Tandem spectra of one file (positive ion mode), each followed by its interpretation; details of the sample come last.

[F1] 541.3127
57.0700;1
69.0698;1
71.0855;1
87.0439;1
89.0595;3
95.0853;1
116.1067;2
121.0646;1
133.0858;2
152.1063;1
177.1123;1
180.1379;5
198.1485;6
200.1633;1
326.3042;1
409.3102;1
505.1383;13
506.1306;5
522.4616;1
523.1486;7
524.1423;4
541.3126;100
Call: Composition C30H46NaO7+; not identified further. A better scan would help confirm this. tR 409 s.

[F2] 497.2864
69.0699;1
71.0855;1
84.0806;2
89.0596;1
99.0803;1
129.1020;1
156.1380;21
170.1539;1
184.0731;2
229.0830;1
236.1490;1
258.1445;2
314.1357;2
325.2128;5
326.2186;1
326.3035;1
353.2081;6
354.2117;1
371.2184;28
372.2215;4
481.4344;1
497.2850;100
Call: Likely formula C28H42O6 ([M+Na]+, ion C28H42NaO6+). Confidence 0.78. tR 410 s.
Peak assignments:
- m/z 497.2850 C28H42NaO6+ precursor
- m/z 371.2184 C21H32NaO4+ (loss of C7H10O2)
- m/z 353.2081 C21H30NaO3+ (loss of C7H12O3)
- m/z 325.2128 C20H30NaO2+ (loss of C8H12O4)
- m/z 229.0830 C12H14NaO3+

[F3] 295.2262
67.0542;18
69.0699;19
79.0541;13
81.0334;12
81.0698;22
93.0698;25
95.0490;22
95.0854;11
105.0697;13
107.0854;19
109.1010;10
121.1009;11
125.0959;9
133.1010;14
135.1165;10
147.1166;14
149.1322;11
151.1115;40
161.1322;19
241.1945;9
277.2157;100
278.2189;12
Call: Tentatively the lipid FA 18:3;O (C18H30O3, [M+H]+). Confidence 0.56. tR 411 s.
Peak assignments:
- m/z 277.2157 C18H29O2+ (loss of H2O)
- m/z 241.1945 C18H25+ (loss of 3 H2O)
- m/z 161.1322 C12H17+ (loss of C6H14O3)
- m/z 151.1115 C10H15O+ (loss of C8H16O2)
- m/z 149.1322 C11H17+ (loss of C7H14O3)
- m/z 147.1166 C11H15+ (loss of C7H16O3)
- m/z 135.1165 C10H15+ (loss of C8H16O3)
- m/z 133.1010 C10H13+ (loss of C8H18O3)
- m/z 125.0959 C8H13O+ (loss of C10H18O2)
- m/z 109.1010 C8H13+ (loss of C10H18O3)
- m/z 107.0854 C8H11+ (loss of C10H20O3)
- m/z 105.0697 C8H9+ (loss of C10H22O3)
- m/z 95.0854 C7H11+
- m/z 95.0490 C6H7O+
- m/z 93.0698 C7H9+
- m/z 81.0698 C6H9+
- m/z 81.0334 C5H5O+
- m/z 79.0541 C6H7+
- m/z 69.0699 C5H9+
- m/z 67.0542 C5H7+

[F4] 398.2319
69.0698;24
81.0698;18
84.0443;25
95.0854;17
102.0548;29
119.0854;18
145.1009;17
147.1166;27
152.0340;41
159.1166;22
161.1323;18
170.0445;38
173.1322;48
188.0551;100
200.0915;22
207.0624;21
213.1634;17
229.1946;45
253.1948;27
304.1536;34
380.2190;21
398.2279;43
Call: Likely formula C24H31NO4 ([M+H]+, ion C24H32NO4+). Likely class: Pyrrolines. Confidence 0.90. tR 411 s.
Peak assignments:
- m/z 398.2279 C24H32NO4+ precursor
- m/z 304.1536 C17H22NO4+ (loss of C7H10)
- m/z 253.1948 C19H25+ (loss of C5H7NO4)
- m/z 229.1946 C17H25+ (loss of C7H7NO4)
- m/z 213.1634 C16H21+ (loss of C8H11NO4)
- m/z 200.0915 C9H14NO4+ (loss of C15H18)
- m/z 173.1322 C13H17+
- m/z 170.0445 C7H8NO4+
- m/z 161.1323 C12H17+
- m/z 159.1166 C12H15+
- m/z 152.0340 C7H6NO3+
- m/z 147.1166 C11H15+
- m/z 145.1009 C11H13+
- m/z 119.0854 C9H11+
- m/z 102.0548 C4H8NO2+
- m/z 95.0854 C7H11+
- m/z 84.0443 C4H6NO+
- m/z 81.0698 C6H9+
- m/z 69.0698 C5H9+
Structure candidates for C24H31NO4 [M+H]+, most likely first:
- Altercrasin E, CC=CC1C=C2C=CC3CC(C)CCC3C2(C)C(=O)C12C(=O)NC(C(C)O)C2=O, p=15%
- CC=CC=CC1C=CC2CC(C)C=CC2C1(C)C(O)=C1C(=O)NC(C(C)O)C1=O (in silico), p=10%
- other, p=75%

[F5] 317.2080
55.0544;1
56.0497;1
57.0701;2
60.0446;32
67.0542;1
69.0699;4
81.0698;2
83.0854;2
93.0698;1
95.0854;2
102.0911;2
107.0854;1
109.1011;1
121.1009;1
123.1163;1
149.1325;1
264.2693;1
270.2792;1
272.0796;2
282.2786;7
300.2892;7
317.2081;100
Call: Best ion formula, uncertain: C18H30NaO3+. A better scan would help confirm this. tR 412 s.

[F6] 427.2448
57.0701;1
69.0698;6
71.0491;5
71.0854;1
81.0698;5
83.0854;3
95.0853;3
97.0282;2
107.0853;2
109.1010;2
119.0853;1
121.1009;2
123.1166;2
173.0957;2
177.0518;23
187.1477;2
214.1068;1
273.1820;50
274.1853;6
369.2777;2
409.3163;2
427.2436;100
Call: Likely formula C24H36O5 ([M+Na]+, ion C24H36NaO5+). Confidence 0.89. tR 413 s.
Peak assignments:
- m/z 427.2436 C24H36NaO5+ precursor
- m/z 273.1820 C16H26NaO2+ (loss of C8H10O3)
- m/z 187.1477 C14H19+
- m/z 177.0518 C8H10NaO3+
- m/z 109.1010 C8H13+
- m/z 107.0853 C8H11+
- m/z 95.0853 C7H11+
- m/z 83.0854 C6H11+
- m/z 81.0698 C6H9+
- m/z 71.0491 C4H7O+
- m/z 69.0698 C5H9+

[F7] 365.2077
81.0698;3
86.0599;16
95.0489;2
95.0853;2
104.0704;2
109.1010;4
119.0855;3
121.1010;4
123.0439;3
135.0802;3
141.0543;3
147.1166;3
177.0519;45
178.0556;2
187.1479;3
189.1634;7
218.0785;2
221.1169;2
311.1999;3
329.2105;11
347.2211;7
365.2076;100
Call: Likely formula C22H30O3 ([M+Na]+, ion C22H30NaO3+). Confidence 0.75. tR 414 s.
Peak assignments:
- m/z 365.2076 C22H30NaO3+ precursor
- m/z 329.2105 C21H29O3+ (loss of CHNa)
- m/z 311.1999 C21H27O2+ (loss of CH3NaO)
- m/z 221.1169 C13H17O3+ (loss of C9H13Na)
- m/z 189.1634 C14H21+ (loss of C8H9NaO3)
- m/z 187.1479 C14H19+ (loss of C8H11NaO3)
- m/z 177.0519 C8H10NaO3+ (loss of C14H20)
- m/z 147.1166 C11H15+
- m/z 141.0543 C7H9O3+
- m/z 135.0802 C9H11O+
- m/z 123.0439 C7H7O2+
- m/z 119.0855 C9H11+
- m/z 109.1010 C8H13+
- m/z 95.0853 C7H11+
- m/z 95.0489 C6H7O+
- m/z 81.0698 C6H9+

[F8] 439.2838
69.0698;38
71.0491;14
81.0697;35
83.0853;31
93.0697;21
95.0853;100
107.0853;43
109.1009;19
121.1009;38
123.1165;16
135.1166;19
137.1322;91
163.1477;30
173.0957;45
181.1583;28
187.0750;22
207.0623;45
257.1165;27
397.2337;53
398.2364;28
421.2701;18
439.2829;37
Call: Likely formula C28H38O4 ([M+H]+, ion C28H39O4+). A better scan would help confirm this. Confidence 0.78. tR 414 s.
Peak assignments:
- m/z 439.2829 C28H39O4+ precursor
- m/z 257.1165 C16H17O3+ (loss of C12H22O)
- m/z 187.0750 C12H11O2+
- m/z 181.1583 C12H21O+
- m/z 173.0957 C12H13O+
- m/z 163.1477 C12H19+
- m/z 137.1322 C10H17+
- m/z 135.1166 C10H15+
- m/z 123.1165 C9H15+
- m/z 109.1009 C8H13+
- m/z 107.0853 C8H11+
- m/z 95.0853 C7H11+
- m/z 93.0697 C7H9+
- m/z 83.0853 C6H11+
- m/z 81.0697 C6H9+
- m/z 71.0491 C4H7O+
- m/z 69.0698 C5H9+

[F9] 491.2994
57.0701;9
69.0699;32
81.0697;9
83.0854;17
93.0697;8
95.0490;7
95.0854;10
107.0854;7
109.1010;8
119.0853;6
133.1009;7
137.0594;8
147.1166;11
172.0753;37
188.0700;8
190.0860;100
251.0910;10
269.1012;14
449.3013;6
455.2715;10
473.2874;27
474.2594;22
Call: Best ion formula, uncertain: C28H43O7+. tR 415 s.

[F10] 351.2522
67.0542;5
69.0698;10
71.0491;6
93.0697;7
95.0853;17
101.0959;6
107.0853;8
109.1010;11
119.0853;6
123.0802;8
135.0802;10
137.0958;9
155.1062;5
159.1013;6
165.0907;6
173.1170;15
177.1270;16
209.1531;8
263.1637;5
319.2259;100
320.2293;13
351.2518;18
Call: Likely formula C21H34O4 ([M+H]+, ion C21H35O4+). Confidence 0.81. tR 415 s.
Peak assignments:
- m/z 351.2518 C21H35O4+ precursor
- m/z 319.2259 C20H31O3+ (loss of CH4O)
- m/z 263.1637 C16H23O3+ (loss of C5H12O)
- m/z 209.1531 C13H21O2+ (loss of C8H14O2)
- m/z 177.1270 C12H17O+ (loss of C9H18O3)
- m/z 173.1170 C9H17O3+ (loss of C12H18O)
- m/z 165.0907 C10H13O2+ (loss of C11H22O2)
- m/z 159.1013 C8H15O3+ (loss of C13H20O)
- m/z 155.1062 C9H15O2+ (loss of C12H20O2)
- m/z 137.0958 C9H13O+
- m/z 135.0802 C9H11O+
- m/z 123.0802 C8H11O+
- m/z 119.0853 C9H11+
- m/z 109.1010 C8H13+
- m/z 107.0853 C8H11+
- m/z 101.0959 C6H13O+
- m/z 95.0853 C7H11+
- m/z 93.0697 C7H9+
- m/z 71.0491 C4H7O+
- m/z 69.0698 C5H9+
- m/z 67.0542 C5H7+

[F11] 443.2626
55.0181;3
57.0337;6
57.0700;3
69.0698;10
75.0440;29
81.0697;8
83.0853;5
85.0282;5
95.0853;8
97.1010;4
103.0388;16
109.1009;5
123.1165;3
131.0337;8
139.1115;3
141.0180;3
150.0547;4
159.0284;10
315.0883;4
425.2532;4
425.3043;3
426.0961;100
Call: Likely formula C23H38O8 ([M+H]+, ion C23H39O8+). Much of the strong signal is not assigned to this ion. tR 415 s.

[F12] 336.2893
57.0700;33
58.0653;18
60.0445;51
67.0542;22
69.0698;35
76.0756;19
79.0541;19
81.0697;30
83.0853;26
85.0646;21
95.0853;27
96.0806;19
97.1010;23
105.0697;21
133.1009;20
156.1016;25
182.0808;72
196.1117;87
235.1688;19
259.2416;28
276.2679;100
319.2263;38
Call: Composition C21H38NO2+; not identified further. Confidence 1.00. tR 417 s.
Peak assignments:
- m/z 276.2679 C19H34N+ (loss of C2H4O2)
- m/z 259.2416 C19H31+ (loss of C2H7NO2)
- m/z 235.1688 C15H23O2+ (loss of C6H15N)
- m/z 156.1016 C8H14NO2+ (loss of C13H24)
- m/z 133.1009 C10H13+
- m/z 105.0697 C8H9+
- m/z 97.1010 C7H13+
- m/z 96.0806 C6H10N+
- m/z 95.0853 C7H11+
- m/z 85.0646 C5H9O+
- m/z 83.0853 C6H11+
- m/z 81.0697 C6H9+
- m/z 79.0541 C6H7+
- m/z 76.0756 C3H10NO+
- m/z 69.0698 C5H9+
- m/z 67.0542 C5H7+
- m/z 60.0445 C2H6NO+
- m/z 58.0653 C3H8N+
- m/z 57.0700 C4H9+
Structure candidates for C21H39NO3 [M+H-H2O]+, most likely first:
- CCCCCCCCCCCCCC1=C(C(O)C(CO)NC(C)=O)C1, p=13%
- other, p=87%

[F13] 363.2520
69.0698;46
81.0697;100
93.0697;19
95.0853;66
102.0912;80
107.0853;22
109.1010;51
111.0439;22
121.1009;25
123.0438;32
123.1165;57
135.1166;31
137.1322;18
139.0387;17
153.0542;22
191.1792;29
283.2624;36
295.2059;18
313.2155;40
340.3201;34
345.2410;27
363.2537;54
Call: Likely formula C22H34O4 ([M+H]+, ion C22H35O4+). Likely class: Prenol lipids. Confidence 0.87. tR 418 s.
Peak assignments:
- m/z 363.2537 C22H35O4+ precursor
- m/z 345.2410 C22H33O3+ (loss of H2O)
- m/z 313.2155 C21H29O2+ (loss of CH6O2)
- m/z 295.2059 C21H27O+ (loss of CH8O3)
- m/z 191.1792 C14H23+ (loss of C8H12O4)
- m/z 153.0542 C8H9O3+
- m/z 139.0387 C7H7O3+
- m/z 137.1322 C10H17+
- m/z 135.1166 C10H15+
- m/z 123.1165 C9H15+
- m/z 123.0438 C7H7O2+
- m/z 111.0439 C6H7O2+
- m/z 109.1010 C8H13+
- m/z 107.0853 C8H11+
- m/z 95.0853 C7H11+
- m/z 93.0697 C7H9+
- m/z 81.0697 C6H9+
- m/z 69.0698 C5H9+

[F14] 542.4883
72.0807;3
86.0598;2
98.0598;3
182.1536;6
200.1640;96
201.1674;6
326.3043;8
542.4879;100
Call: Best ion formula, uncertain: C31H64N3O4+. Confidence 0.58. tR 418 s.
Peak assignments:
- m/z 542.4879 C31H64N3O4+ precursor
- m/z 326.3043 C20H40NO2+
- m/z 200.1640 C11H22NO2+
- m/z 182.1536 C11H20NO+

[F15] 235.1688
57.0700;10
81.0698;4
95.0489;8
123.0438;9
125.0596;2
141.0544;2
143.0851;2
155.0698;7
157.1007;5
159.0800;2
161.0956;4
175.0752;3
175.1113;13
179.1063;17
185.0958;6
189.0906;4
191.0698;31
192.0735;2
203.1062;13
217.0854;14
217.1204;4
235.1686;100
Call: Likely formula C15H22O2 ([M+H]+, ion C15H23O2+). tR 419 s.

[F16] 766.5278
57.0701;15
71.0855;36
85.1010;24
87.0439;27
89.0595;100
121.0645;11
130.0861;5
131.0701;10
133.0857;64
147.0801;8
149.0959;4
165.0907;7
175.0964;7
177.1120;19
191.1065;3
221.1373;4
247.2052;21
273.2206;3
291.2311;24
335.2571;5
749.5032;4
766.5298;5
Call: [M+NH4]+ of C39H72O13; a weak lead is CCCCCCCCCc1ccc(OCCOCCOCCOCCOCCOCCOCCOCCOCCOCCOCCOCCO)cc1 or something close to it. Confidence 0.52. tR 419 s.
Peak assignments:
- m/z 766.5298 C39H76NO13+ precursor
- m/z 335.2571 C21H35O3+
- m/z 291.2311 C19H31O2+
- m/z 247.2052 C17H27O+
- m/z 177.1120 C8H17O4+
- m/z 175.0964 C8H15O4+
- m/z 165.0907 C10H13O2+
- m/z 149.0959 C10H13O+
- m/z 147.0801 C10H11O+
- m/z 133.0857 C6H13O3+
- m/z 131.0701 C6H11O3+
- m/z 121.0645 C8H9O+
- m/z 89.0595 C4H9O2+
- m/z 87.0439 C4H7O2+
- m/z 85.1010 C6H13+
- m/z 71.0855 C5H11+
- m/z 57.0701 C4H9+
Structure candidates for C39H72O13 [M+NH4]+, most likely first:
- CCCCCCCCCc1ccc(OCCOCCOCCOCCOCCOCCOCCOCCOCCOCCOCCOCCO)cc1, p=33%
- CCCCCCC(C)(C)c1ccc(OCCOCCOCCOCCOCCOCCOCCOCCOCCOCCOCCOCCO)cc1, p=4%
- other, p=63%

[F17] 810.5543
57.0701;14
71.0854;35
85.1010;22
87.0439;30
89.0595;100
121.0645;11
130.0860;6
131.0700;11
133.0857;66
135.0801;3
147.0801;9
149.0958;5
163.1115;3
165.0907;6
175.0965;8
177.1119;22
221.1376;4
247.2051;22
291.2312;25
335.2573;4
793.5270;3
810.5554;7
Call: [M+NH4]+ of C41H76O14; a weak lead is CCCCCCCCCc1ccc(OCCOCCOCCOCCOCCOCCOCCOCCOCCOCCOCCOCCOCCO)cc1 or something close to it. Confidence 0.52. tR 420 s.
Peak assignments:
- m/z 810.5554 C41H80NO14+ precursor
- m/z 335.2573 C21H35O3+
- m/z 291.2312 C19H31O2+
- m/z 247.2051 C17H27O+
- m/z 177.1119 C8H17O4+
- m/z 175.0965 C8H15O4+
- m/z 165.0907 C10H13O2+
- m/z 149.0958 C10H13O+
- m/z 147.0801 C10H11O+
- m/z 133.0857 C6H13O3+
- m/z 131.0700 C6H11O3+
- m/z 121.0645 C8H9O+
- m/z 89.0595 C4H9O2+
- m/z 87.0439 C4H7O2+
- m/z 85.1010 C6H13+
- m/z 71.0854 C5H11+
- m/z 57.0701 C4H9+
Structure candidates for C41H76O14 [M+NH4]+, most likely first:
- CCCCCCCCCc1ccc(OCCOCCOCCOCCOCCOCCOCCOCCOCCOCCOCCOCCOCCO)cc1, p=23%
- CCCCCCC(C)(C)c1ccc(OCCOCCOCCOCCOCCOCCOCCOCCOCCOCCOCCOCCOCCO)cc1, p=5%
- CCC(C)CCC(CC)c1ccc(OCCOCCOCCOCCOCCOCCOCCOCCOCCOCCOCCOCCOCCO)cc1, p=5%
- CCCCCC(C)(CC)c1ccc(OCCOCCOCCOCCOCCOCCOCCOCCOCCOCCOCCOCCOCCO)cc1, p=3%
- other, p=64%

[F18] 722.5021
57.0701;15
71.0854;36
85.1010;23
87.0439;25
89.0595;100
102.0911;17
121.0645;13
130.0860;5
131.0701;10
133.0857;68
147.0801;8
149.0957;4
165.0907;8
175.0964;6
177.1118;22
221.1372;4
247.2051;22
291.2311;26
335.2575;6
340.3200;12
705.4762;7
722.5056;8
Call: [M+NH4]+ of C37H68O12; a weak lead is CCCCCCCCCc1ccc(OCCOCCOCCOCCOCCOCCOCCOCCOCCOCCOCCO)cc1 or something close to it. Likely class: Phenol ethers. Confidence 0.52. tR 422 s.
Peak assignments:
- m/z 722.5056 C37H72NO12+ precursor
- m/z 705.4762 C37H69O12+ (loss of NH3)
- m/z 340.3200 C21H42NO2+
- m/z 335.2575 C21H35O3+
- m/z 291.2311 C19H31O2+
- m/z 247.2051 C17H27O+
- m/z 177.1118 C8H17O4+
- m/z 175.0964 C8H15O4+
- m/z 165.0907 C10H13O2+
- m/z 149.0957 C10H13O+
- m/z 147.0801 C10H11O+
- m/z 133.0857 C6H13O3+
- m/z 131.0701 C6H11O3+
- m/z 121.0645 C8H9O+
- m/z 89.0595 C4H9O2+
- m/z 87.0439 C4H7O2+
- m/z 85.1010 C6H13+
- m/z 71.0854 C5H11+
- m/z 57.0701 C4H9+
Structure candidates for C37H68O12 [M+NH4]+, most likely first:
- CCCCCCCCCc1ccc(OCCOCCOCCOCCOCCOCCOCCOCCOCCOCCOCCO)cc1, p=37%
- CCCCCCC(C)(C)c1ccc(OCCOCCOCCOCCOCCOCCOCCOCCOCCOCCOCCO)cc1, p=11%
- CCC(C)CCC(CC)c1ccc(OCCOCCOCCOCCOCCOCCOCCOCCOCCOCCOCCO)cc1, p=6%
- other, p=46%

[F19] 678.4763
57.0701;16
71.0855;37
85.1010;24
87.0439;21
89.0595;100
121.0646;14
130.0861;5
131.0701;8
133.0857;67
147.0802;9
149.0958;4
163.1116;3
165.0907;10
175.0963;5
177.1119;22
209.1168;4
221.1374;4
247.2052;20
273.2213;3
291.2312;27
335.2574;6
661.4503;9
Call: [M+NH4]+ of C35H64O11; a weak lead is CCCCCCCCCc1ccc(OCCOCCOCCOCCOCCOCCOCCOCCOCCOCCO)cc1 or something close to it. Confidence 0.52. tR 422 s.
Peak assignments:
- m/z 661.4503 C35H65O11+ (loss of NH3)
- m/z 335.2574 C21H35O3+
- m/z 291.2312 C19H31O2+
- m/z 247.2052 C17H27O+
- m/z 221.1374 C10H21O5+
- m/z 177.1119 C8H17O4+
- m/z 175.0963 C8H15O4+
- m/z 165.0907 C10H13O2+
- m/z 147.0802 C10H11O+
- m/z 133.0857 C6H13O3+
- m/z 131.0701 C6H11O3+
- m/z 121.0646 C8H9O+
- m/z 89.0595 C4H9O2+
- m/z 87.0439 C4H7O2+
- m/z 85.1010 C6H13+
- m/z 71.0855 C5H11+
- m/z 57.0701 C4H9+
Structure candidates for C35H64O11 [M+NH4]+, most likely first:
- CCCCCCCCCc1ccc(OCCOCCOCCOCCOCCOCCOCCOCCOCCOCCO)cc1, p=18%
- CCCCCCC(C)(C)c1ccc(OCCOCCOCCOCCOCCOCCOCCOCCOCCOCCO)cc1, p=14%
- CC(C)CC(C)CC(C)c1ccc(OCCOCCOCCOCCOCCOCCOCCOCCOCCOCCO)cc1, p=6%
- other, p=62%

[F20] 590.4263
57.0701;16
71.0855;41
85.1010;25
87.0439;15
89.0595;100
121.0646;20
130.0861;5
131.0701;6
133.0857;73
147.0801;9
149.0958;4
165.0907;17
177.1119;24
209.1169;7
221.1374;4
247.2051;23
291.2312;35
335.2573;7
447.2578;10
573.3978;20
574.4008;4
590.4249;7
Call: [M+NH4]+ of C31H56O9; a weak lead is CCCCCCCCCc1ccc(OCCOCCOCCOCCOCCOCCOCCOCCO)cc1 or something close to it. Likely class: Phenol ethers. Confidence 0.52. tR 423 s.
Peak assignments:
- m/z 590.4249 C31H60NO9+ precursor
- m/z 573.3978 C31H57O9+ (loss of NH3)
- m/z 447.2578 C22H39O9+ (loss of C9H21N)
- m/z 291.2312 C19H31O2+
- m/z 247.2051 C17H27O+
- m/z 209.1169 C12H17O3+
- m/z 165.0907 C10H13O2+
- m/z 147.0801 C10H11O+
- m/z 131.0701 C6H11O3+
- m/z 121.0646 C8H9O+
- m/z 87.0439 C4H7O2+
- m/z 85.1010 C6H13+
- m/z 71.0855 C5H11+
- m/z 57.0701 C4H9+
Structure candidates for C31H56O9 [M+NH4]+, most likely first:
- CCCCCCCCCc1ccc(OCCOCCOCCOCCOCCOCCOCCOCCO)cc1, p=30%
- CCCCCCC(C)(C)c1ccc(OCCOCCOCCOCCOCCOCCOCCOCCO)cc1, p=20%
- other, p=50%

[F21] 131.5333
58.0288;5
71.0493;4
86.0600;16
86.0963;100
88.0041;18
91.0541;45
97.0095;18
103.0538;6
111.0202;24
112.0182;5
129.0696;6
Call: No formula scored well. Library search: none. tR 423 s.

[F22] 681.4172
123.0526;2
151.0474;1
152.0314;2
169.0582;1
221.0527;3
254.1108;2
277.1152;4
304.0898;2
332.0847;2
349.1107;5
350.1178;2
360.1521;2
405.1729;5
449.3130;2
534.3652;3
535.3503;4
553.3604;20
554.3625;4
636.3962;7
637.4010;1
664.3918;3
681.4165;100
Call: [M+Na]+ of C36H58N4O7; a weak lead is Fusaristatin A, C=C1NC(=O)C(C)C(CCC(C)C(=O)C=CC(C)=CCCC(C)CCCCCC)OC(=O)C(CCC(N)=O)NC(=O)C(C)CNC1=O or something close to it. Confidence 0.51. tR 424 s.
Peak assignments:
- m/z 681.4165 C36H58N4NaO7+ precursor
- m/z 664.3918 C36H55N3NaO7+ (loss of NH3)
- m/z 636.3962 C35H55N3NaO6+ (loss of CH3NO)
- m/z 534.3652 C31H49N3NaO3+ (loss of C5H9NO4)
- m/z 405.1729 C17H26N4NaO6+
- m/z 360.1521 C16H23N3NaO5+
- m/z 350.1178 C24H16NO2+
- m/z 349.1107 C13H18N4NaO6+
- m/z 332.0847 C13H15N3NaO6+
- m/z 304.0898 C12H15N3NaO5+
- m/z 277.1152 C12H18N2NaO4+
- m/z 254.1108 C9H17N3NaO4+
- m/z 221.0527 C8H10N2NaO4+
- m/z 169.0582 C5H10N2NaO3+
- m/z 152.0314 C5H7NNaO3+
- m/z 151.0474 C5H8N2NaO2+
- m/z 123.0526 C4H8N2NaO+
Structure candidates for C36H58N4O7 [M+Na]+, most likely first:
- Fusaristatin A, C=C1NC(=O)C(C)C(CCC(C)C(=O)C=CC(C)=CCCC(C)CCCCCC)OC(=O)C(CCC(N)=O)NC(=O)C(C)CNC1=O, p=51%
- other, p=49%

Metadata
Source: Alternaria
MS platform: Q Exactive
Method: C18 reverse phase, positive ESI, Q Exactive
Time: 3 weeks
Extract: ethyl acetate
Material: fungal culture extract
Study: Chemical and Genetic Fungal Diversity
